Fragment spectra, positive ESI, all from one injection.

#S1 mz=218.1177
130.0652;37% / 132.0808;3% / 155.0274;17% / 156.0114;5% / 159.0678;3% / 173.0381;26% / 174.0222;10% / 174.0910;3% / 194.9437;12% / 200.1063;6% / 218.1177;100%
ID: Best ion formula, uncertain: C13H16NO2+. Elutes at 0.7 min.

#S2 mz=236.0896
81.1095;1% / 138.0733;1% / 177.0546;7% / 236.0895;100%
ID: Best ion formula, uncertain: C10H15NNaO4+. Confidence 0.54. Elutes at 0.9 min.
Peak formulas, by exact mass: m/z 236.0895 precursor | m/z 177.0546 C10H9O3+

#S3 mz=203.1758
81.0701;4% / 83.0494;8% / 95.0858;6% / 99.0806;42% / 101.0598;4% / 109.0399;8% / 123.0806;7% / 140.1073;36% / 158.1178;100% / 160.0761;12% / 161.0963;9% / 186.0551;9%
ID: Best ion formula, uncertain: C10H23N2O2+. Confidence 0.78. Elutes at 1.7 min.
Peak formulas, by exact mass: m/z 158.1178 C8H16NO2+ | m/z 140.1073 C8H14NO+ | m/z 99.0806 C6H11O+ | m/z 95.0858 C7H11+ | m/z 83.0494 C5H7O+
Candidates for C10H19NO2 [M+NH4]+, with the chance of each: Atagabalin, CC1CC(CN)(CC(=O)O)CC1C 20% | not listed 80%

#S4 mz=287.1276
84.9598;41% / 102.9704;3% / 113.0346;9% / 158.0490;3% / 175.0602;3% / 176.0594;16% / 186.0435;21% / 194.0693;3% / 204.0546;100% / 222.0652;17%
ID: Likely calcium adduct ion: CaC11H23N2O4+. Confidence 0.62. Elutes at 0.8 min.

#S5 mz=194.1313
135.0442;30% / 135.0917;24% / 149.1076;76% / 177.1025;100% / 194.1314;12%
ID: No annotation. Elutes at 1.5 min.

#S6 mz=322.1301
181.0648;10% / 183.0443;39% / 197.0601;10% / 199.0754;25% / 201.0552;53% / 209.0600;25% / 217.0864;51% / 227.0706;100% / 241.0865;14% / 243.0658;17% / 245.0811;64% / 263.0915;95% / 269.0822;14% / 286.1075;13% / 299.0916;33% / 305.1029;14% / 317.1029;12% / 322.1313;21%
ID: Best ion formula, uncertain: C16H20NO6+. Confidence 0.74. Elutes at 1.7 min.
Peak formulas, by exact mass: m/z 322.1313 precursor | m/z 305.1029 C16H17O6+ | m/z 286.1075 C16H16NO4+ | m/z 269.0822 C16H13O4+ | m/z 263.0915 C14H15O5+ | m/z 245.0811 C14H13O4+ | m/z 243.0658 C14H11O4+ | m/z 241.0865 C15H13O3+ | m/z 227.0706 C14H11O3+ | m/z 217.0864 C13H13O3+ | m/z 209.0600 C14H9O2+ | m/z 201.0552 C12H9O3+ | m/z 199.0754 C13H11O2+ | m/z 197.0601 C13H9O2+ | m/z 181.0648 C13H9O+

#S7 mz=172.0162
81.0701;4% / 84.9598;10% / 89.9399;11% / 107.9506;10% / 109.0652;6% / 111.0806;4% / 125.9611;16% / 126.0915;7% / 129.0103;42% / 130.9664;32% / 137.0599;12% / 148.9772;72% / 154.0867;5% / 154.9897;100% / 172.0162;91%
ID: Best ion formula, uncertain: C7H7ClNO2+. Elutes at 1.5 min.

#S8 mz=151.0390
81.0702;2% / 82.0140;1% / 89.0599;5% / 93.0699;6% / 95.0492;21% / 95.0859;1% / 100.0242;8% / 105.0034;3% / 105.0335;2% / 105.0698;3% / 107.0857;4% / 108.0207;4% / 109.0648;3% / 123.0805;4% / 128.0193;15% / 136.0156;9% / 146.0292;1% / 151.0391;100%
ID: Best ion formula, uncertain: C8H7O3+. Elutes at 1.0 min.

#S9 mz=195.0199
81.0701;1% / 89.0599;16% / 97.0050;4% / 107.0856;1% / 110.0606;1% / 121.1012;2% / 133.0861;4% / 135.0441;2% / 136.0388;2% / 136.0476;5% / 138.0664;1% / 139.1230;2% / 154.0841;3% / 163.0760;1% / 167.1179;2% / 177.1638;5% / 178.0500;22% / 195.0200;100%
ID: Composition C6H8N2NaO2S+; not identified further. This ion alone may not settle the call. Elutes at 0.7 min.

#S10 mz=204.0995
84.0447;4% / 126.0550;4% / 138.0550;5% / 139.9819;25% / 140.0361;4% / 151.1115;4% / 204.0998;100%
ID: Composition C10H15NNaO2+; not identified further. This ion alone may not settle the call. Elutes at 1.5 min.

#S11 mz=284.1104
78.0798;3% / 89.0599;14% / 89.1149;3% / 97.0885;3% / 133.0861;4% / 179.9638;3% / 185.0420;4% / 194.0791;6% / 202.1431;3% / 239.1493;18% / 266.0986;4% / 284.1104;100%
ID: Best ion formula, uncertain: C11H19NNaO6+. A better scan would help confirm this. Confidence 0.72. Elutes at 0.6 min.
Peak formulas, by exact mass: m/z 284.1104 precursor | m/z 266.0986 C11H17NNaO5+ | m/z 194.0791 C8H13NNaO3+ | m/z 185.0420 C6H10NaO5+ | m/z 133.0861 C6H13O3+ | m/z 89.0599 C4H9O2+

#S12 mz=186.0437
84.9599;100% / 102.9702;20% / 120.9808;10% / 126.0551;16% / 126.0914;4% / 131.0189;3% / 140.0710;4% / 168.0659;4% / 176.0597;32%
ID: Likely calcium adduct ion: CaC6H12NO3+. Confidence 0.54. Elutes at 0.9 min.

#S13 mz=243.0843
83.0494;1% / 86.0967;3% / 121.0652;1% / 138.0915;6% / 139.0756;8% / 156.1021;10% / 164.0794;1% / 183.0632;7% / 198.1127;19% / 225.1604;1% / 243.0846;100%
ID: Neutral losses: C2H4O2 to 183.0632. Elutes at 1.6 min.

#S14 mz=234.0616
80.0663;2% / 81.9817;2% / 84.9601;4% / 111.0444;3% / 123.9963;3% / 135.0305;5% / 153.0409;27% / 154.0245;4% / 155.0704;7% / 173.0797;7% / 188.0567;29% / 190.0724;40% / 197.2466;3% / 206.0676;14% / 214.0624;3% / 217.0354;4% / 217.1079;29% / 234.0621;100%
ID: Best ion formula, uncertain: C9H8N5O3+. Confidence 0.64. Elutes at 1.3 min.
Peak formulas, by exact mass: m/z 234.0621 precursor | m/z 217.0354 C9H5N4O3+ | m/z 206.0676 C8H8N5O2+ | m/z 190.0724 C8H8N5O+ | m/z 188.0567 C8H6N5O+ | m/z 154.0245 C5H4N3O3+ | m/z 153.0409 C5H5N4O2+ | m/z 135.0305 C5H3N4O+ | m/z 111.0444 C6H7O2+

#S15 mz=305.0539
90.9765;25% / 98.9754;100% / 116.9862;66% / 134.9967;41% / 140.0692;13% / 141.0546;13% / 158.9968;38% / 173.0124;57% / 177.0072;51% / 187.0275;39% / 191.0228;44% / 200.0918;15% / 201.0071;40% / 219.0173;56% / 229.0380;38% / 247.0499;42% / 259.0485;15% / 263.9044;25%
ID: Neutral losses: CH2O2 to 259.0485, C5H8O4 to 173.0124, C6H10O4 to 158.9968. Elutes at 1.0 min.

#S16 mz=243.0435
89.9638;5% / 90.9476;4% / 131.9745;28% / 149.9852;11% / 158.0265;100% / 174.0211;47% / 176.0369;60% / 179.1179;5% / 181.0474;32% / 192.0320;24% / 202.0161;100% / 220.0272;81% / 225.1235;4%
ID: Likely iron adduct ion: FeC8H15N2O3+. Confidence 0.79. Elutes at 0.8 min.

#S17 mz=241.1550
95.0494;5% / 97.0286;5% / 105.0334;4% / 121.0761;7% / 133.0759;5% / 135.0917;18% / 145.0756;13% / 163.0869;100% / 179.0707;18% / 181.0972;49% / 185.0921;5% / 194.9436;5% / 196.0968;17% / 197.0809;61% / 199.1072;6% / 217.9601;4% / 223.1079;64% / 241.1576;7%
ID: Best ion formula, uncertain: C12H21N2O3+. A better scan would help confirm this. Confidence 0.80. Elutes at 1.5 min.
Peak formulas, by exact mass: m/z 241.1576 precursor | m/z 199.1072 C9H15N2O3+ | m/z 196.0968 C10H14NO3+ | m/z 185.0921 C8H13N2O3+ | m/z 181.0972 C9H13N2O2+ | m/z 163.0869 C9H11N2O+ | m/z 145.0756 C9H9N2+ | m/z 135.0917 C8H11N2+ | m/z 121.0761 C7H9N2+ | m/z 105.0334 C7H5O+ | m/z 97.0286 C5H5O2+ | m/z 95.0494 C6H7O+
Candidates for C12H20N2O3 [M+H]+, with the chance of each: O=C(NC1(C(=O)O)CCCCC1)C1CCCN1 11% | not listed 89%

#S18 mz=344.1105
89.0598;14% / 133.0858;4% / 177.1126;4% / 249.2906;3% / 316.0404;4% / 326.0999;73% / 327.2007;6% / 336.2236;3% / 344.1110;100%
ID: Best ion formula, uncertain: C16H19NNaO6+. This ion alone may not settle the call. Confidence 0.73. Elutes at 1.7 min.
Peak formulas, by exact mass: m/z 344.1110 precursor | m/z 326.0999 C16H17NNaO5+ | m/z 133.0858 C6H13O3+ | m/z 89.0598 C4H9O2+

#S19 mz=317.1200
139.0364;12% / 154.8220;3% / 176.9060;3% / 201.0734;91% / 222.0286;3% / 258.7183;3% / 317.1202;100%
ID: Best ion formula, uncertain: C12H22NaO8+. Confidence 0.51. Elutes at 0.6 min.
Peak formulas, by exact mass: m/z 317.1202 precursor | m/z 201.0734 C7H14NaO5+ | m/z 139.0364 C5H8NaO3+

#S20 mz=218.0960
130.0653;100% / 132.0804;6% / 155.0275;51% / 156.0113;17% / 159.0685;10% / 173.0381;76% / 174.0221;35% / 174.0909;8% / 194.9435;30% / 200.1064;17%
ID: Neutral losses: C2H7N to 173.0381. By mass alone: 130.0653 C9H8N+. Elutes at 0.7 min.

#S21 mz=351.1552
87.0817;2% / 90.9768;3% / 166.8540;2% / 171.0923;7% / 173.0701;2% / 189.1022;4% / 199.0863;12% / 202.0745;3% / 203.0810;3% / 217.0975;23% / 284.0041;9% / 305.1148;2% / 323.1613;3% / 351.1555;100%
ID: Best ion formula, uncertain: C17H23N2O6+. Confidence 0.68. Elutes at 0.9 min.
Peak formulas, by exact mass: m/z 351.1555 precursor | m/z 323.1613 C16H23N2O5+ | m/z 305.1148 C15H17N2O5+ | m/z 217.0975 C12H13N2O2+ | m/z 203.0810 C11H11N2O2+ | m/z 202.0745 C11H10N2O2+• | m/z 199.0863 C12H11N2O+ | m/z 189.1022 C11H13N2O+ | m/z 173.0701 C10H9N2O+ | m/z 171.0923 C11H11N2+
Candidates for C17H22N2O6 [M+H]+, with the chance of each: CC(C)(CO)OC(=O)N1CCN(c2ccc(C(=O)O)c(C=O)c2)CC1 (in silico) 15% | not listed 85%

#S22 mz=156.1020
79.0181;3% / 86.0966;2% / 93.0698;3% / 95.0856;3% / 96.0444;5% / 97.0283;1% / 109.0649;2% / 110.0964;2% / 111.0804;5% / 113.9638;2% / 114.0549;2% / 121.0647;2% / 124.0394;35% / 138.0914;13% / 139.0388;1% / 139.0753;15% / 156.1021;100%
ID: Ion C8H14NO2+, likely [M+H]+ of C8H13NO2; structure open. Confidence 0.79. Elutes at 1.1 min.
Peak formulas, by exact mass: m/z 156.1021 precursor | m/z 139.0753 C8H11O2+ | m/z 138.0914 C8H12NO+ | m/z 121.0647 C8H9O+ | m/z 114.0549 C5H8NO2+ | m/z 111.0804 C7H11O+ | m/z 110.0964 C7H12N+ | m/z 109.0649 C7H9O+ | m/z 96.0444 C5H6NO+ | m/z 95.0856 C7H11+ | m/z 93.0698 C7H9+ | m/z 86.0966 C5H12N+ | m/z 79.0181 C5H3O+

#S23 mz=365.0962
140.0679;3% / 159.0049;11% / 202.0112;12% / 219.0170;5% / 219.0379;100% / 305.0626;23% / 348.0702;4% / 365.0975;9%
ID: Ion C14H18N2NaO8+, likely [M+Na]+ of C14H18N2O8; structure open. This ion alone may not settle the call. Confidence 0.86. Elutes at 1.3 min.
Peak formulas, by exact mass: m/z 365.0975 precursor | m/z 348.0702 C14H15NNaO8+ | m/z 305.0626 C13H14NaO7+ | m/z 219.0379 C8H8N2NaO4+ | m/z 202.0112 C8H5NNaO4+ | m/z 159.0049 C7H4NaO3+

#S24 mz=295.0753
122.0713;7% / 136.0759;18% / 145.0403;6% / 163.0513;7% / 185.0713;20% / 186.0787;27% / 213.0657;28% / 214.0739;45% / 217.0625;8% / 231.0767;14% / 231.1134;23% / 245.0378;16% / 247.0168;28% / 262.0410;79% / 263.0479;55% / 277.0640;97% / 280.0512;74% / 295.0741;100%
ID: Neutral losses: H2O to 277.0640, CH4O to 263.0479. Formula candidates: C13H15N2O4S+ (94% of fragment height). Top candidate: [M+H]+ of C13H14N2O4S. Under C13H15N2O4S+: assigned ions: 277.0640 C13H13N2O3S+, 263.0479 C12H11N2O3S+, 247.0168 C11H7N2O3S+, 245.0378 C12H9N2O2S+, 231.1134 C13H15N2O2+, 231.0767 C12H11N2O3+, 213.0657 C12H9N2O2+, 185.0713 C11H9N2O+, 163.0513 C8H7N2O2+, 145.0403 C8H5N2O+, 136.0759 C8H10NO+. Elutes at 1.7 min.

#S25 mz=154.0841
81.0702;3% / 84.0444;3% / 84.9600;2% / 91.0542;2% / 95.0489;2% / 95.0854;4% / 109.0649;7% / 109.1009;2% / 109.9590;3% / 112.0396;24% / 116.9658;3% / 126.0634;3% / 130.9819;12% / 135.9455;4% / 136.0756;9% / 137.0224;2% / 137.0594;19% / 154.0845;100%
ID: By mass alone: 84.0444 C4H6NO+. Elutes at 0.7 min.

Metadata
Species: Amycolatopsis
Mass spectrometer: Q-Exactive
Study design: Non-targeted MS/MS profiling of extracts from Amycolatopsis cell cultures, with blank runs included.
Preparation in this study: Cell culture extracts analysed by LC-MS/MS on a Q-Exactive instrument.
Method: Q-Exactive LC-MS/MS
Material: cell culture extract
Project: Amycolatopsis Extracts
